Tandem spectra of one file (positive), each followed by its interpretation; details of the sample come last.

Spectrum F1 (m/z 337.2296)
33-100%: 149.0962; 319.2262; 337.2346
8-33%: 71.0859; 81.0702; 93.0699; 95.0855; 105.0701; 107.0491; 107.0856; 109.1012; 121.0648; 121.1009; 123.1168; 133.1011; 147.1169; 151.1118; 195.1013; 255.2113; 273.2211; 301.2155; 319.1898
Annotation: Small ions: 133.1011 C10H13+, 121.1009 C9H13+, 109.1012 C8H13+, 107.0856 C8H11+, 93.0699 C7H9+. No confident formula. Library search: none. It comes off at 4.5 min.

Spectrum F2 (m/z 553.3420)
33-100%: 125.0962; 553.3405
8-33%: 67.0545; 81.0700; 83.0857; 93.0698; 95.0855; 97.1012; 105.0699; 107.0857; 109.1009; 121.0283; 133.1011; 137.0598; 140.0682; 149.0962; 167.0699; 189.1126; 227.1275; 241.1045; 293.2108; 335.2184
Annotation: Small ions: 109.1009 C8H13+, 107.0857 C8H11+, 97.1012 C7H13+, 95.0855 C7H11+, 81.0700 C6H9+. No confident formula. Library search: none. It comes off at 4.5 min.

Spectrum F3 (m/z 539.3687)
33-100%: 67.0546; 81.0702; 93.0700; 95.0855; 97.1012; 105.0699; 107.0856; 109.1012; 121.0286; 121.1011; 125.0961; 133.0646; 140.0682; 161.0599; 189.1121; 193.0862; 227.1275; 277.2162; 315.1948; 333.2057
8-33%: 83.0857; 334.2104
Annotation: Small ions: 107.0856 C8H11+, 105.0699 C8H9+, 97.1012 C7H13+, 81.0702 C6H9+, 67.0546 C5H7+. Formula candidates: C29H51N2O7+ 0.33. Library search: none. It comes off at 4.5 min.

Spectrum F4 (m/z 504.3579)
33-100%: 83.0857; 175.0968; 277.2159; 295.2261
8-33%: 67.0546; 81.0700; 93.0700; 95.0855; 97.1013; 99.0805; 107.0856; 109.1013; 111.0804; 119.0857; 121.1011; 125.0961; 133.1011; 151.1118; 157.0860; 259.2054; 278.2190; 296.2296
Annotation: Small ions: 109.1013 C8H13+, 95.0855 C7H11+, 93.0700 C7H9+, 83.0857 C6H11+, 81.0700 C6H9+. No confident formula. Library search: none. It comes off at 4.6 min.

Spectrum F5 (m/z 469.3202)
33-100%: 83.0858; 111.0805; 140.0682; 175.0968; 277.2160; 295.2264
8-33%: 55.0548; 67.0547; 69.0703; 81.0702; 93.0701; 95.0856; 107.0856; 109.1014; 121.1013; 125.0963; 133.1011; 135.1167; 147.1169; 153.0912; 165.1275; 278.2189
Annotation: Small ions: 107.0856 C8H11+, 95.0856 C7H11+, 93.0701 C7H9+, 83.0858 C6H11+, 81.0702 C6H9+. No confident formula. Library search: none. It comes off at 4.6 min.

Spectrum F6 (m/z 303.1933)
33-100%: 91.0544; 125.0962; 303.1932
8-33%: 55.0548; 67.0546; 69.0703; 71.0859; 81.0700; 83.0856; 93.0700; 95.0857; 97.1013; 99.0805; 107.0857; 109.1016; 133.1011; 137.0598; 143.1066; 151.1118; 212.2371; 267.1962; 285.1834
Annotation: Losses from the precursor: H2O to 285.1834. Best ion formula, uncertain: C19H27O3+. This scan alone may not settle the call. It comes off at 4.7 min.

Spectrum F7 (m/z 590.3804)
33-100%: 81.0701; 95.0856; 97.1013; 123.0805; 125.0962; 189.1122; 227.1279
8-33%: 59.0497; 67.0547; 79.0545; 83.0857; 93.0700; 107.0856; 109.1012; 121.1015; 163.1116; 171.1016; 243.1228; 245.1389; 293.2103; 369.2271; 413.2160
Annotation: Small ions: 107.0856 C8H11+, 97.1013 C7H13+, 95.0856 C7H11+, 81.0701 C6H9+, 67.0547 C5H7+. Formula candidates: C30H57NO8P+ 0.30. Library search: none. It comes off at 4.7 min.

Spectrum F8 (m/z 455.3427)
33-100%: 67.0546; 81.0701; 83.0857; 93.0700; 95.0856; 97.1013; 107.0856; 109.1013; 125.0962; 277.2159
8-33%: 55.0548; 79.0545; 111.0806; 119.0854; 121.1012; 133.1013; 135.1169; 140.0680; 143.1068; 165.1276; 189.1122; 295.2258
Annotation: Small ions: 107.0856 C8H11+, 97.1013 C7H13+, 83.0857 C6H11+, 81.0701 C6H9+, 67.0546 C5H7+. No confident formula. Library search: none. It comes off at 4.7 min.

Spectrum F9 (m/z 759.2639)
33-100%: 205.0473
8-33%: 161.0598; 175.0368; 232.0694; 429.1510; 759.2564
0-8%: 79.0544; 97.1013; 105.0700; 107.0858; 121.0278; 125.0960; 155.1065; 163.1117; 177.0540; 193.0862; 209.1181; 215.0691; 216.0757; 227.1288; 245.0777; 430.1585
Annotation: Small ions: 105.0700 C8H9+, 97.1013 C7H13+. No confident formula. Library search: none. It comes off at 4.7 min.

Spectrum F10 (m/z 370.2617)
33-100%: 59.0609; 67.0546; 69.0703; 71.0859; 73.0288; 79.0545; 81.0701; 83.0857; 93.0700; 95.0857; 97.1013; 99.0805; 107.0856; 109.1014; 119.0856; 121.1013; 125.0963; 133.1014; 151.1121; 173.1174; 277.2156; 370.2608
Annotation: Best ion formula, uncertain: C20H36NO5+. It comes off at 4.7 min.

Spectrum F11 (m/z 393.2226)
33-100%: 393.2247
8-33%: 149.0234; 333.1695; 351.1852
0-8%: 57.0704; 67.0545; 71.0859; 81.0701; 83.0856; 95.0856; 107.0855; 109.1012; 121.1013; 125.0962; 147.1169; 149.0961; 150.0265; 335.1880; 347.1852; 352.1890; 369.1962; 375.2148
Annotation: Small ions: 107.0855 C8H11+, 95.0856 C7H11+, 81.0701 C6H9+, 71.0859 C5H11+, 67.0545 C5H7+. No confident formula. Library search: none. It comes off at 4.7 min.

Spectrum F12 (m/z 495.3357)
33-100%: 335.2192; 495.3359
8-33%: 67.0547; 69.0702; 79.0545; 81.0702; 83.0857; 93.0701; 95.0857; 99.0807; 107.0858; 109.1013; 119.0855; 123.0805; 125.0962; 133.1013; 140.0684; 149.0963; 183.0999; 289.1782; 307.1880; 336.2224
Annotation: Small ions: 133.1013 C10H13+, 107.0858 C8H11+, 95.0857 C7H11+, 93.0701 C7H9+, 81.0702 C6H9+. No confident formula. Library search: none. It comes off at 4.7 min.

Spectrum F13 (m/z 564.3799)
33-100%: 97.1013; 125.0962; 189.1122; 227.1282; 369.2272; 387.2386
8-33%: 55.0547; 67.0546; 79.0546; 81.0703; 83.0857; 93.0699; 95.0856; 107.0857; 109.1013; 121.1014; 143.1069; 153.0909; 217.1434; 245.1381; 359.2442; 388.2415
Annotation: Small ions: 107.0857 C8H11+, 97.1013 C7H13+, 83.0857 C6H11+, 81.0703 C6H9+, 55.0547 C4H7+. No confident formula. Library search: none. It comes off at 4.7 min.

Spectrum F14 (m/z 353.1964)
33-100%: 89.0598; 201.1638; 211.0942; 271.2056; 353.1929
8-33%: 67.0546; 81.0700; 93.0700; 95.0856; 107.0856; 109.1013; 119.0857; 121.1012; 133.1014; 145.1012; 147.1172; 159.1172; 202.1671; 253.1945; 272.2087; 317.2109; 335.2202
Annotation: Small ions: 109.1013 C8H13+, 95.0856 C7H11+, 93.0700 C7H9+, 89.0598 C4H9O2+, 81.0700 C6H9+. No confident formula. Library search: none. It comes off at 4.7 min.

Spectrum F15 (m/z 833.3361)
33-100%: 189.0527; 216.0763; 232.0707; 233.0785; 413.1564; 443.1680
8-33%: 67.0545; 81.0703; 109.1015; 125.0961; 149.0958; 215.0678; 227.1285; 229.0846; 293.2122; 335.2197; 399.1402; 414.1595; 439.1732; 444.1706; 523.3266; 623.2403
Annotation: Small ions: 109.1015 C8H13+, 81.0703 C6H9+, 67.0545 C5H7+. No confident formula. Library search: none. It comes off at 4.8 min.

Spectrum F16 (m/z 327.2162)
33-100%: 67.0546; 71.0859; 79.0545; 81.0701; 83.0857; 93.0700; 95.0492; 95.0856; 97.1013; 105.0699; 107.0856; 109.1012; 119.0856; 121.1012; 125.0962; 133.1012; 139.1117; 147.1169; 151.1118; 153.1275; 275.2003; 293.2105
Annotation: C18H31O5+; most likely C18H30O5 as [M+H]+. No structure assigned. It comes off at 4.8 min.

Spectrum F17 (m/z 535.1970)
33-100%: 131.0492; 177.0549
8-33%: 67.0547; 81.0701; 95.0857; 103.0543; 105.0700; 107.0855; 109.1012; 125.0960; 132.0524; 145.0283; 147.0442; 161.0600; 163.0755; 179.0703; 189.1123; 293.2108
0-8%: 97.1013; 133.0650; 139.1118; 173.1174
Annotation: Peaks explained: 177.0549 C10H9O3+, 163.0755 C10H11O2+, 131.0492 C9H7O+. Best ion formula, uncertain: C30H31O9+. It comes off at 4.8 min.

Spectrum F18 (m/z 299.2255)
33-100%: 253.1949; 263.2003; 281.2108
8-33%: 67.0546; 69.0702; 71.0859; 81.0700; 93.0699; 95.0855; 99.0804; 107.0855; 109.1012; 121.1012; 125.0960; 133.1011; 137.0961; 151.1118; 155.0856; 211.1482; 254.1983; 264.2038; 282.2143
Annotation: Small ions: 109.1012 C8H13+, 95.0855 C7H11+, 81.0700 C6H9+, 71.0859 C5H11+, 67.0546 C5H7+. No confident formula. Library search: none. It comes off at 4.9 min.

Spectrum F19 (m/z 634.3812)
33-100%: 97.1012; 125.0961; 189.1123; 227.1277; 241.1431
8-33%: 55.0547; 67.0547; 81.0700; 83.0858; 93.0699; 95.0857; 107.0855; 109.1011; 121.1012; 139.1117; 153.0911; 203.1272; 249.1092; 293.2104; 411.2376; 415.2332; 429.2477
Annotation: Best ion formula, uncertain: C31H56NO12+. It comes off at 5.0 min.

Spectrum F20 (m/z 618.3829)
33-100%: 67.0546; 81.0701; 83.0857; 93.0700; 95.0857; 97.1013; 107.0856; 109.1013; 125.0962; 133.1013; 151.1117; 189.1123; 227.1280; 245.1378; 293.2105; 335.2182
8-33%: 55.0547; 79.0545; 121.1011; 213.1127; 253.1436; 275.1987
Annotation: Small ions: 109.1013 C8H13+, 107.0856 C8H11+, 97.1013 C7H13+, 81.0701 C6H9+, 67.0546 C5H7+. Formula candidates: C31H56NO11+ 0.35. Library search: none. It comes off at 5.0 min.

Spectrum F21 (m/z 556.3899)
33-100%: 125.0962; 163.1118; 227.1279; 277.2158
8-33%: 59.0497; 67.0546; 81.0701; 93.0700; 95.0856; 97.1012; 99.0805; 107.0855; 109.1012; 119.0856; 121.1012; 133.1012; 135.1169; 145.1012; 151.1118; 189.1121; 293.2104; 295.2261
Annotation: Small ions: 135.1169 C10H15+, 107.0855 C8H11+, 95.0856 C7H11+, 93.0700 C7H9+, 59.0497 C3H7O+. No confident formula. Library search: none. It comes off at 5.0 min.

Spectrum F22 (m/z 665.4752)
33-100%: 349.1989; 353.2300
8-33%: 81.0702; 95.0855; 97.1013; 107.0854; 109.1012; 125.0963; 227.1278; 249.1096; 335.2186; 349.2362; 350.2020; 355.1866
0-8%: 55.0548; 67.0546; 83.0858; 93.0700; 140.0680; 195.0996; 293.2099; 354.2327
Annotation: Small ions: 109.1012 C8H13+, 107.0854 C8H11+, 97.1013 C7H13+, 95.0855 C7H11+, 81.0702 C6H9+. No confident formula. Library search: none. It comes off at 5.0 min.

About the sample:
Sample origin: Mus musculus
Instrument: Q Exactive
Preparation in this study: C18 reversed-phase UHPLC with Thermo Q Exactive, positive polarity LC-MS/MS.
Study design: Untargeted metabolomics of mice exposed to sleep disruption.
Strain: C57BL/6N
Treatment: sleep disruption (group not specified)
Method: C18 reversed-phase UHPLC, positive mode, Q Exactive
Dataset: ONR MouseStudy
Keywords: Sleep disruption
MassIVE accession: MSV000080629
